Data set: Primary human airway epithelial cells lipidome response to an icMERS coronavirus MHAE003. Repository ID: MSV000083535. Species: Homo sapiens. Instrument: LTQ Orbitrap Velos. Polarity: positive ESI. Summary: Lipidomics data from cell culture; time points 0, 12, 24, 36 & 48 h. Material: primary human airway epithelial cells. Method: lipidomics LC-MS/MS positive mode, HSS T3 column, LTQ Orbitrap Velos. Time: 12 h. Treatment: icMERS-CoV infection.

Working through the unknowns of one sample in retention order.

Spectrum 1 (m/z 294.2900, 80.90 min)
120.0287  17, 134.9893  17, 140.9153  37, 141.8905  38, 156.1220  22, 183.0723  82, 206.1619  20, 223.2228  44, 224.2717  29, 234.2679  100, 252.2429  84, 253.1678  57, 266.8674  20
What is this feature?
Ion formula C18H36N3+; adduct and structure open. This scan alone may not settle the call. Much of the strong signal is not assigned to this ion.

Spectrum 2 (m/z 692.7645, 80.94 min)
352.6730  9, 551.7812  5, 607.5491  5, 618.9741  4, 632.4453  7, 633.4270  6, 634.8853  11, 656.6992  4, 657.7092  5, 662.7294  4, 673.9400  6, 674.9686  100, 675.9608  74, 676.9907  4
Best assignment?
Reads as inorganic or metal-containing ion. (p = 0.65)

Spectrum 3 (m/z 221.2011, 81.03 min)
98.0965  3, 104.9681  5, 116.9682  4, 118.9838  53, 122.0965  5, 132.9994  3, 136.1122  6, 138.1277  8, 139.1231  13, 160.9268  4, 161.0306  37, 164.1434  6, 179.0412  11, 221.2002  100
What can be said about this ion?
Best ion formula, uncertain: C14H25N2+. This ion alone may not settle the call.

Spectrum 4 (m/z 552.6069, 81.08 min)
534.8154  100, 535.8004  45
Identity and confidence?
Reads as inorganic or metal-containing ion. This scan alone may not settle the call. (p = 0.78)

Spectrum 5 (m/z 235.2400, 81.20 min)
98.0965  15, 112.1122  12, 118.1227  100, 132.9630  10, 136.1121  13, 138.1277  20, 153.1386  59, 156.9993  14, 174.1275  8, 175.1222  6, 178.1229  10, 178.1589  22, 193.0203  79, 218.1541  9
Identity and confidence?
The ion at 118.1227 would be the monomer if this is a proton-bound dimer. Low-mass fragments fit 118.1227 C6H16NO+. No confident formula. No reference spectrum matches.

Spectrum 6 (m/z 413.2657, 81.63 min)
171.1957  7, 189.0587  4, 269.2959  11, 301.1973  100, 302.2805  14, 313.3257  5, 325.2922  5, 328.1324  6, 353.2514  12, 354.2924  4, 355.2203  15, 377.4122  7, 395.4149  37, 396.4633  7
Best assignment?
Best ion formula, uncertain: C24H38NaO4+. This ion alone may not settle the call.

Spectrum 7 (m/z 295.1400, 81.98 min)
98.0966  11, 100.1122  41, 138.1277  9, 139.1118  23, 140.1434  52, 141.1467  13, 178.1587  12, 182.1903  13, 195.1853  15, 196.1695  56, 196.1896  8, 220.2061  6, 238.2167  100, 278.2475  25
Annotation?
Low-mass fragments fit 140.1434 C9H18N+, 138.1277 C9H16N+, 100.1122 C6H14N+, 98.0966 C6H12N+. No confident formula. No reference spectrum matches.

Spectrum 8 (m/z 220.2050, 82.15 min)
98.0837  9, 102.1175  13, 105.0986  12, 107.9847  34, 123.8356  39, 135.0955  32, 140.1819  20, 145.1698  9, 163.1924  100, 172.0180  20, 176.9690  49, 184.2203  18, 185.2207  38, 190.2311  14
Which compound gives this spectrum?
Best ion formula, uncertain: C15H26N+. This scan alone may not settle the call. Much of the strong signal is not assigned to this ion.

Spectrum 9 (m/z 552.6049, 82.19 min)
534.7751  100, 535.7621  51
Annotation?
Reads as inorganic or metal-containing ion. (p = 0.80)

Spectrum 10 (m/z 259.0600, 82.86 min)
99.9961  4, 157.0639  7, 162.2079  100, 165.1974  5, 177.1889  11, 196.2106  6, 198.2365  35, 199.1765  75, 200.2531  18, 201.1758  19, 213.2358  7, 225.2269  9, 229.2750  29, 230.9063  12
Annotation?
Best ion formula, uncertain: C14H11O5+. This scan alone may not settle the call. Much of the strong signal is not assigned to this ion.

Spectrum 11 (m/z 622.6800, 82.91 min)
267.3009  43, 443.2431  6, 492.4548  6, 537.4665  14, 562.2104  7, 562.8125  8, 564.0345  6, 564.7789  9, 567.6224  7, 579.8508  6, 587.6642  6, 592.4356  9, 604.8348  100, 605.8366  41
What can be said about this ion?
Reads as inorganic or metal-containing ion. (p = 0.65)

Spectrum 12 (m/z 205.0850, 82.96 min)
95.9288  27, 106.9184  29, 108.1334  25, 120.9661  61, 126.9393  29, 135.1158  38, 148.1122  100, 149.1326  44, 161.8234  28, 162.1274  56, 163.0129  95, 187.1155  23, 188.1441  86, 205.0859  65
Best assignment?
No confident formula. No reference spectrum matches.

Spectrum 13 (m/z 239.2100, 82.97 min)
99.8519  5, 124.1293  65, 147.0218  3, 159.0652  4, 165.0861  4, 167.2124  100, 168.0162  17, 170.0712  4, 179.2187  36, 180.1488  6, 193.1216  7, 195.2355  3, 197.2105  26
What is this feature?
Best ion formula, uncertain: C14H27N2O+. This scan alone may not settle the call. Much of the strong signal is not assigned to this ion.

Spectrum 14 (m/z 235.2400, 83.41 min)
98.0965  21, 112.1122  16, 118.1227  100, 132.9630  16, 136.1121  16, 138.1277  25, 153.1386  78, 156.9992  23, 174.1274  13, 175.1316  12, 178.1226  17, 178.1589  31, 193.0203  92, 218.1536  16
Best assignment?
The ion at 118.1227 would be the monomer if this is a proton-bound dimer. Low-mass fragments fit 118.1227 C6H16NO+. No confident formula. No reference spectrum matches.

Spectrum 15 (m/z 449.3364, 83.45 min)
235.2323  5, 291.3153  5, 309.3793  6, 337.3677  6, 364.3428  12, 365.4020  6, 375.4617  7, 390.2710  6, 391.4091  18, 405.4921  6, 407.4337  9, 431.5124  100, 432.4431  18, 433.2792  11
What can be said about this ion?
Best ion formula, uncertain: C26H45N2O4+. This scan alone may not settle the call. Much of the strong signal is not assigned to this ion.

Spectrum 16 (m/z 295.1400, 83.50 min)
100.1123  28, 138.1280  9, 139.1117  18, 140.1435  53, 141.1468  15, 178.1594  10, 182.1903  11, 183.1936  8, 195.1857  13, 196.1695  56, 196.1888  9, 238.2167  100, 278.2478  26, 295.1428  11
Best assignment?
Low-mass fragments fit 140.1435 C9H18N+, 138.1280 C9H16N+, 100.1123 C6H14N+. No confident formula. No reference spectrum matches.

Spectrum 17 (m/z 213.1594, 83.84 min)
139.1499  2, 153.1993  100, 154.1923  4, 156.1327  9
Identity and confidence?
Best ion formula, uncertain: C11H21N2O2+. Much of the strong signal is not assigned to this ion.

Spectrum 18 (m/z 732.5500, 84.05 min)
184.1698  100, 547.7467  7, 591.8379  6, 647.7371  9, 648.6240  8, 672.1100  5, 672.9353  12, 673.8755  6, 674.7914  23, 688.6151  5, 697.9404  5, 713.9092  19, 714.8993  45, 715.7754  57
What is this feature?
Best ion formula, uncertain: C40H79NO8P+.

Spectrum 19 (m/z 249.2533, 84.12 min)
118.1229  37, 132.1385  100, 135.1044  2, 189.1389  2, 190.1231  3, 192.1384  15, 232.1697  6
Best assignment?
Low-mass fragments fit 132.1385 C7H18NO+, 118.1229 C6H16NO+. No confident formula. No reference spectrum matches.

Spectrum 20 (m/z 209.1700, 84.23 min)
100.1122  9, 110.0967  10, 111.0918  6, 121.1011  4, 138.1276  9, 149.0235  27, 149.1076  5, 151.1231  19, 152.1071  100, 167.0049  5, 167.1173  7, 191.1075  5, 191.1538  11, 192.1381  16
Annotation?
No confident formula. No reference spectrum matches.

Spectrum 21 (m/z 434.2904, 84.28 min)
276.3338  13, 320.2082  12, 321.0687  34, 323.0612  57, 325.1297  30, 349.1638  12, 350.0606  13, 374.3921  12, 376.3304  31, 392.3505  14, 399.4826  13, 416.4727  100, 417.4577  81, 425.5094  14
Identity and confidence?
Best ion formula, uncertain: C25H40NO5+. Much of the strong signal is not assigned to this ion.

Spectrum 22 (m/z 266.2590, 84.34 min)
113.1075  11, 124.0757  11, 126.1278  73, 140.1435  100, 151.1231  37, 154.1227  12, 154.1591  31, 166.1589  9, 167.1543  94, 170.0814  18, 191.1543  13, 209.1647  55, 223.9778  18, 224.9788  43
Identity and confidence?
Low-mass fragments fit 167.1543 C10H19N2+, 166.1589 C11H20N+, 154.1591 C10H20N+, 151.1231 C9H15N2+, 140.1435 C9H18N+, 126.1278 C8H16N+, 113.1075 C6H13N2+. Formula candidates: C16H32N3+ (63% of fragment height). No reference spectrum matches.

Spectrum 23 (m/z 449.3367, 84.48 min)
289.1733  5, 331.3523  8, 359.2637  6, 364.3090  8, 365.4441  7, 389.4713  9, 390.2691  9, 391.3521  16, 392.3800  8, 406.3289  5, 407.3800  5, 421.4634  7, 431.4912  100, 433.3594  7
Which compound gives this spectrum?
Best ion formula, uncertain: C26H45N2O4+. This scan alone may not settle the call.

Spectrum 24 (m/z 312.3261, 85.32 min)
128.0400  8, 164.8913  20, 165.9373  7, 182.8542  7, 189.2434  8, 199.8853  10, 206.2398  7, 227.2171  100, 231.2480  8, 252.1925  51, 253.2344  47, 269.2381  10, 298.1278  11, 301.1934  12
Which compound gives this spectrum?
Best ion formula, uncertain: C20H42NO+. This scan alone may not settle the call. Much of the strong signal is not assigned to this ion.

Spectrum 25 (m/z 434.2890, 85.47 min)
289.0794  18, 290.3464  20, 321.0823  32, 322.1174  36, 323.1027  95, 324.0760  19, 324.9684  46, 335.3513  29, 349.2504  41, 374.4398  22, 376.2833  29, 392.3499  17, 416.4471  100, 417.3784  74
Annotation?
Best ion formula, uncertain: C25H40NO5+. Much of the strong signal is not assigned to this ion.

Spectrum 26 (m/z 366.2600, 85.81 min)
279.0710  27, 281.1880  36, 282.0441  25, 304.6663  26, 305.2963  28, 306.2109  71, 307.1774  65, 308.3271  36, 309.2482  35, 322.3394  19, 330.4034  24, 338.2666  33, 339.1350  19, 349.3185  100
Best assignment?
Precursor loses CO to 338.2666. No confident formula. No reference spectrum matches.

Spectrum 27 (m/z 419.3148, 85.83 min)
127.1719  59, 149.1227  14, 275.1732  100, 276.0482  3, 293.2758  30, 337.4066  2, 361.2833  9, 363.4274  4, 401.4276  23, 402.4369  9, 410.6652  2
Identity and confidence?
Best ion formula, uncertain: C26H43O4+. This scan alone may not settle the call. Much of the strong signal is not assigned to this ion.

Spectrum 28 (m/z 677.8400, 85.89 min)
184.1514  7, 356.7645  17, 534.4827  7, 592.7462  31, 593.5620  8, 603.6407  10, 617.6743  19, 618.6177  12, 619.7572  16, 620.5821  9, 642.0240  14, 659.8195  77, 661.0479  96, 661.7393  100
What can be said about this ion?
Reads as inorganic or metal-containing ion. (p = 0.65)

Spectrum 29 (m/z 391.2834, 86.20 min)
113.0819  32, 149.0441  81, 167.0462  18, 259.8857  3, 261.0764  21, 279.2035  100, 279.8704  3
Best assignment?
Reads as siloxane background ion. (p = 0.95)
